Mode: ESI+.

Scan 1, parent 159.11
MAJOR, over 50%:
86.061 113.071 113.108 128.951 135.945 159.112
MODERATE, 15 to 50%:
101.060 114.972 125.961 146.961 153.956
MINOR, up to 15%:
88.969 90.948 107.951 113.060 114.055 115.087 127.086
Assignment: Low-mass fragments fit 115.087 C5H11N2O+, 113.071 C5H9N2O+. RT = 55 s

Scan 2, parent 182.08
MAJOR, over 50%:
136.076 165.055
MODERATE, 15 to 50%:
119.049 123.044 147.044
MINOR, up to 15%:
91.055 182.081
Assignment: Low-mass fragments fit 136.076 C8H10NO+, 123.044 C7H7O2+, 91.055 C7H7+. Commonly read as 136.076 (tyrosine immonium), though other structures fit. RT = 55 s

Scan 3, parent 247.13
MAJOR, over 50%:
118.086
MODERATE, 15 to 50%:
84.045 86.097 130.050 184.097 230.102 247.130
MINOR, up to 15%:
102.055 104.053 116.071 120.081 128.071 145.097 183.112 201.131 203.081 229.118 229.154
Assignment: Low-mass fragments fit 145.097 C6H13N2O2+, 130.050 C5H8NO3+, 128.071 C6H10NO2+, 118.086 C5H12NO2+, 116.071 C5H10NO2+, 86.097 C5H12N+, 84.045 C4H6NO+. Commonly read as 86.097 (leucine or isoleucine immonium), 84.045 (glutamate or glutamine fragment), though other structures fit. RT = 56 s

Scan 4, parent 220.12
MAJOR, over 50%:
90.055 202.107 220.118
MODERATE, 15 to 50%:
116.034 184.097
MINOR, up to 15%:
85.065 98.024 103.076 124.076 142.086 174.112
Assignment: Low-mass fragments fit 116.034 C4H6NO3+, 103.076 C5H11O2+, 90.055 C3H8NO2+. RT = 56 s

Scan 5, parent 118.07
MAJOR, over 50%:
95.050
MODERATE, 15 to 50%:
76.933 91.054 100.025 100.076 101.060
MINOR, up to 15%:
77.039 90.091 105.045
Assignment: No annotation. RT = 57 s

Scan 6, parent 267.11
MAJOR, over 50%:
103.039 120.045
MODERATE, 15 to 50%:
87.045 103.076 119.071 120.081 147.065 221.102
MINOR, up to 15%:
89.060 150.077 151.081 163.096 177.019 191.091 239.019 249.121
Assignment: Low-mass fragments fit 120.081 C8H10N+, 119.071 C5H11O3+, 103.076 C5H11O2+, 103.039 C4H7O3+, 87.045 C4H7O2+. Commonly read as 120.081 (phenylalanine immonium), though other structures fit. RT = 57 s

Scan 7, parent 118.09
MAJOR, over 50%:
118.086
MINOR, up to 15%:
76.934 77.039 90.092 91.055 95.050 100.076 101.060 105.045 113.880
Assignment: No annotation. RT = 57 s

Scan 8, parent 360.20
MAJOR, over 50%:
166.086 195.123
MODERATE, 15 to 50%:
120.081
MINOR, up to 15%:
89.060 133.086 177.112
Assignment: Low-mass fragments fit 133.086 C6H13O3+, 120.081 C8H10N+, 89.060 C4H9O2+. Commonly read as 120.081 (phenylalanine immonium), though other structures fit. RT = 58 s

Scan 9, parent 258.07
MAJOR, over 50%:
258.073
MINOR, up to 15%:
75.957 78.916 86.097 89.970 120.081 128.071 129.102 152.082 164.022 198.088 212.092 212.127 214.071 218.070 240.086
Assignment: No confident match or formula. RT = 59 s

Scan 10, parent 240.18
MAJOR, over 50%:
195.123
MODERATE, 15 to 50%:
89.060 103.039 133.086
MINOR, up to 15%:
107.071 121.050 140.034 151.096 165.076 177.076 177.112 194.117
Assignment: No annotation. RT = 59 s

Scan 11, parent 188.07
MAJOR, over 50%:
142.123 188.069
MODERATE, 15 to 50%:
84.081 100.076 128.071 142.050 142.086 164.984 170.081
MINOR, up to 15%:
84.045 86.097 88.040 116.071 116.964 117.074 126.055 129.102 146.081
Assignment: Low-mass fragments fit 126.055 C6H8NO2+, 100.076 C5H10NO+, 88.040 C3H6NO2+, 84.081 C5H10N+, 84.045 C4H6NO+. Commonly read as 84.081 (lysine or pipecolate immonium), though other structures fit. RT = 60 s

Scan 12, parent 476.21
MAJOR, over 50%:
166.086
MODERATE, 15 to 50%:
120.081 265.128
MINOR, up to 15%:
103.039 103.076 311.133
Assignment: Low-mass fragments fit 120.081 C8H10N+, 103.039 C4H7O3+. Commonly read as 120.081 (phenylalanine immonium), though other structures fit. RT = 60 s

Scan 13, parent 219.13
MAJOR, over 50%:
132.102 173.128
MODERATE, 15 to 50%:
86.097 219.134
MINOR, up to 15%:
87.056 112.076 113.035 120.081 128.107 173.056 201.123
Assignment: Not annotated. RT = 60 s

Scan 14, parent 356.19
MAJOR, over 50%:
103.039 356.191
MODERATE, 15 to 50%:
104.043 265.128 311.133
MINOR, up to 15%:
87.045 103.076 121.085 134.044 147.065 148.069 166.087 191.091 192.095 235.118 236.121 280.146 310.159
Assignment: Low-mass fragments fit 103.076 C5H11O2+, 103.039 C4H7O3+, 87.045 C4H7O2+. RT = 61 s

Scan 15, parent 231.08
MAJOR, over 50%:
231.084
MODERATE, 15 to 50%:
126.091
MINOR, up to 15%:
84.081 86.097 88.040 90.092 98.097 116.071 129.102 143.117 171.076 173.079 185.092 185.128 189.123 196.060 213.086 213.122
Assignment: Low-mass fragments fit 171.076 C7H11N2O3+, 129.102 C6H13N2O+, 126.091 C7H12NO+, 116.071 C5H10NO2+, 86.097 C5H12N+, 84.081 C5H10N+. Commonly read as 84.081 (lysine or pipecolate immonium), though other structures fit. RT = 62 s

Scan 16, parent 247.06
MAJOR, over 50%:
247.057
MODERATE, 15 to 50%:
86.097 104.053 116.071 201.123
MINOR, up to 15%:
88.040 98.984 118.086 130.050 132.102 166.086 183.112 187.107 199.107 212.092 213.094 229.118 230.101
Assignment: Low-mass fragments fit 130.050 C5H8NO3+, 118.086 C5H12NO2+, 116.071 C5H10NO2+, 88.040 C3H6NO2+, 86.097 C5H12N+. Commonly read as 86.097 (leucine or isoleucine immonium), though other structures fit. RT = 62 s

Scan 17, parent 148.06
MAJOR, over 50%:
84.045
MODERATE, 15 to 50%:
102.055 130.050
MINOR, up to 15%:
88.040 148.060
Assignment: Low-mass fragments fit 130.050 C5H8NO3+, 102.055 C4H8NO2+, 84.045 C4H6NO+. Commonly read as 84.045 (glutamate or glutamine fragment), though other structures fit. RT = 63 s

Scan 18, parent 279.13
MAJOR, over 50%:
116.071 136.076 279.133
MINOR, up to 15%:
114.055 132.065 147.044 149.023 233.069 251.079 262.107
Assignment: Low-mass fragments fit 136.076 C8H10NO+, 116.071 C5H10NO2+. Commonly read as 136.076 (tyrosine immonium), though other structures fit. RT = 63 s

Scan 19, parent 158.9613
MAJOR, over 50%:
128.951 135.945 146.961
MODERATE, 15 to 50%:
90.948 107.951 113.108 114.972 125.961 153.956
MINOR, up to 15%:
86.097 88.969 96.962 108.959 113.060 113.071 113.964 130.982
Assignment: Reads as inorganic or metal-containing ion. RT = 64 s

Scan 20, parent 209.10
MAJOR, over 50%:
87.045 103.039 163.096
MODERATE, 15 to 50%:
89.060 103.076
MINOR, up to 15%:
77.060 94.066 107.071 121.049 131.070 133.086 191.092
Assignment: Low-mass fragments fit 133.086 C6H13O3+. RT = 65 s

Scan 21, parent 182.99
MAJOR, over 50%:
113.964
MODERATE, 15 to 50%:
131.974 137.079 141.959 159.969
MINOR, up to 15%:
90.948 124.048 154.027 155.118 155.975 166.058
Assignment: Reads as inorganic or metal-containing ion. RT = 65 s

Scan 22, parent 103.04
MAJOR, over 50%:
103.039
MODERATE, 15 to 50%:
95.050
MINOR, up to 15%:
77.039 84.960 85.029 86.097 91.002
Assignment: Low-mass fragments fit 85.029 C4H5O2+. RT = 66 s

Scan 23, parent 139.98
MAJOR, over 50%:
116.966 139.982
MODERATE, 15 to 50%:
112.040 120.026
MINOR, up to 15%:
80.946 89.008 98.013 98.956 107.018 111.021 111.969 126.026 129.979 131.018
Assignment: Reads as inorganic or metal-containing ion. RT = 67 s

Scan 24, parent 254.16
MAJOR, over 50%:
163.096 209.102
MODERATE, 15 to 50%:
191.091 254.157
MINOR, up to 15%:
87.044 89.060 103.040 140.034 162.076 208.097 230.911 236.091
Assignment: Low-mass fragments fit 89.060 C4H9O2+. RT = 67 s

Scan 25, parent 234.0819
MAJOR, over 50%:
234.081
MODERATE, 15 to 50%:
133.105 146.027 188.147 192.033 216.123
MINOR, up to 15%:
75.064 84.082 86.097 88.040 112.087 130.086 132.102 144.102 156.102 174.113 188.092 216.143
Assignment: Low-mass fragments fit 86.097 C5H12N+. Commonly read as 86.097 (leucine or isoleucine immonium), though other structures fit. RT = 68 s

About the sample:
Organism or sample type: Homo sapiens
Acquired on: Q Exactive
Method: Q Exactive
Material: feces
Title: AMG SeedGrant
Keywords: fecal, American gut, uk gut
MassIVE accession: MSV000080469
